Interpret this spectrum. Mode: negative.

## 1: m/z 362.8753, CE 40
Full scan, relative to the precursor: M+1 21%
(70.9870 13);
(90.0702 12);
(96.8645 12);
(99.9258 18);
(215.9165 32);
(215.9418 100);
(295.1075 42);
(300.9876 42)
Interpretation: Likely inorganic or metal-containing ion. RT 148 s.

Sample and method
Organism: Triticum aestivum
Mass spectrometer: Thermo Q Exactive HF-X Orbitrap
Preparation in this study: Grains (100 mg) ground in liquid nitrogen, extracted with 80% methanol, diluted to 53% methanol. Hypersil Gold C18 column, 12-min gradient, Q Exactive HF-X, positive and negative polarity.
Method: negative polarity, C18
Strain: Zhengmai 7698
Extract: 80% methanol
Material: grain
Run details: cultivar: ZM7698
Dataset: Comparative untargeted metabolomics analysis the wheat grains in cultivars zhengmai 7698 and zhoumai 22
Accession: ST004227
